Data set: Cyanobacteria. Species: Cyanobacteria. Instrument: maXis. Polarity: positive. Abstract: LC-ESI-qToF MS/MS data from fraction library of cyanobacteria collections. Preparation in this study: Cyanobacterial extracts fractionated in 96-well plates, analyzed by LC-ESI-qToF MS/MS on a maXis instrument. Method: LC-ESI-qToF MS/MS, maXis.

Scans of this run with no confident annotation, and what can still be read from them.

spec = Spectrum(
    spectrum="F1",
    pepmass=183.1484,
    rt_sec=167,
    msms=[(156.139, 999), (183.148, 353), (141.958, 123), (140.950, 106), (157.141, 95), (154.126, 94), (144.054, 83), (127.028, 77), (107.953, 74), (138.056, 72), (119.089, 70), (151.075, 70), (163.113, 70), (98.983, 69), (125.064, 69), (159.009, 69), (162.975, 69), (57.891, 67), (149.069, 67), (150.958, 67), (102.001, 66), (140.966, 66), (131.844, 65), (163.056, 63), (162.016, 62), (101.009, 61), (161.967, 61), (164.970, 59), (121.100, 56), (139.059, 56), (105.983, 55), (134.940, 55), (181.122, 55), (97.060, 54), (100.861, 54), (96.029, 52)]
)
Mass differences fit HCN to 156.139. C10H19N2O+; most likely C10H18N2O as [M+H]+. No structure assigned. This scan alone may not settle the call.

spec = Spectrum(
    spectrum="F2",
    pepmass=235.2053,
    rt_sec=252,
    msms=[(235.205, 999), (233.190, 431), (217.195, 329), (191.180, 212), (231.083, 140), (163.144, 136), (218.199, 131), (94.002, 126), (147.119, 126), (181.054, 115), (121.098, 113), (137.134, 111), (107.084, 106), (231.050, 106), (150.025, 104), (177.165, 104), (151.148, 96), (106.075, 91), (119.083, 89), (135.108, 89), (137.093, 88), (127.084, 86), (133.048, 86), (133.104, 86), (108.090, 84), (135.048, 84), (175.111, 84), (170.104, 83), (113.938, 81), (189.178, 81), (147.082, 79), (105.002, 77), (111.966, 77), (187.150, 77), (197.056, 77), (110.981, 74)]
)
Mass differences fit H2O to 217.195. Best ion formula, uncertain: C16H27O+.

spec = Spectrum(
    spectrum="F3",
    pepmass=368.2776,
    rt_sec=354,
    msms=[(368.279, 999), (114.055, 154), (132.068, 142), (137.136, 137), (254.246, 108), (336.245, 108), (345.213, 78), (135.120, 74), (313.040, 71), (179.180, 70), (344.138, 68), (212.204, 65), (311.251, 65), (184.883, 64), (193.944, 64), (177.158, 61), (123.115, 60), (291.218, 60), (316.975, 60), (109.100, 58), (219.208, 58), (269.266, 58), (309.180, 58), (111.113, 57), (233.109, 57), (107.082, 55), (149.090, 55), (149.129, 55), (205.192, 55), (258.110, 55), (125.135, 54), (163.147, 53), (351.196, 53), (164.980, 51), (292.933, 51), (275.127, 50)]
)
Fragments: 254.246 C16H32NO+, 179.180 C13H23+, 163.147 C12H19+, 114.055 C5H8NO2+, 109.100 C8H13+. Best ion formula, uncertain: C21H38NO4+.

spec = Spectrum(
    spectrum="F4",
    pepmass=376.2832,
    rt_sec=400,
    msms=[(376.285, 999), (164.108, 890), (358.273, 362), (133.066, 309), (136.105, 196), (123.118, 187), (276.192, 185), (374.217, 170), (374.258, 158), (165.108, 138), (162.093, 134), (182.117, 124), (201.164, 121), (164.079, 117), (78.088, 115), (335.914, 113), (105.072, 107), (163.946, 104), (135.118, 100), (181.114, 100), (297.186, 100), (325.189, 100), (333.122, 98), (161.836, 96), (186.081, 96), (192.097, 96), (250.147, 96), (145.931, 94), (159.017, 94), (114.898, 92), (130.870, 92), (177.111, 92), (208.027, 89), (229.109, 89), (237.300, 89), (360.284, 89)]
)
Mass differences fit H2O to 358.273. Assigned ions: 358.273 C23H36NO2+, 182.117 C10H16NO2+, 164.108 C10H14NO+, 162.093 C10H12NO+, 133.066 C9H9O+, 123.118 C9H15+. Best ion formula, uncertain: C23H38NO3+.

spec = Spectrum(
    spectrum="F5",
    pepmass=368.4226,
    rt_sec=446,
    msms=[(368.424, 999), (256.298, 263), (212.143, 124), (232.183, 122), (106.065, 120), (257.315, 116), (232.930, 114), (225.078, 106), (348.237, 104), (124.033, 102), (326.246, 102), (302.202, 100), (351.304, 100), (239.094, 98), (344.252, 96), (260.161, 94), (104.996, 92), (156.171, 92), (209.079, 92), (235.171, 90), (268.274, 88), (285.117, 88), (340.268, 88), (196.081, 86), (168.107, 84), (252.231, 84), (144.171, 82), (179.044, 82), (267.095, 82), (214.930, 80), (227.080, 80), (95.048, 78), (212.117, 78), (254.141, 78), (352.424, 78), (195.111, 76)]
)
Best ion formula, uncertain: C25H54N+. This scan alone may not settle the call.

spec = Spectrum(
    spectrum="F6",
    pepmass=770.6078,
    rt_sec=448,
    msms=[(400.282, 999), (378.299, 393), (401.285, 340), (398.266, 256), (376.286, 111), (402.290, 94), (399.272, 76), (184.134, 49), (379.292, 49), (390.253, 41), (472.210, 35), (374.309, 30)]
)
Fragments: 378.299 C23H40NO3+, 376.286 C23H38NO3+, 184.134 C10H18NO2+. A weak lead: PC O-36:3, C44H85NO7P, [M]+.

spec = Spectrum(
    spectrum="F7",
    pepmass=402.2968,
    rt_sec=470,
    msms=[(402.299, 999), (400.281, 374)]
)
Best ion formula, uncertain: C25H40NO3+. This scan alone may not settle the call.

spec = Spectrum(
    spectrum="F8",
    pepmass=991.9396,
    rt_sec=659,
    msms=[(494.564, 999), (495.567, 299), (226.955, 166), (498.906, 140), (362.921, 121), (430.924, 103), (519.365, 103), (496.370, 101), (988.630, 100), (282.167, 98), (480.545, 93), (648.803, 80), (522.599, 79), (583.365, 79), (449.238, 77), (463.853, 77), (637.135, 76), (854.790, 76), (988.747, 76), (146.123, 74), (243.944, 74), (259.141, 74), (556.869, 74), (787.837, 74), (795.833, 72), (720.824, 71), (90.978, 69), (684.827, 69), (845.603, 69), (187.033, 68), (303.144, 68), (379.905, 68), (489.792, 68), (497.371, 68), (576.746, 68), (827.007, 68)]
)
Best ion formula, uncertain: C62H123N2O6+. This ion alone may not settle the call.
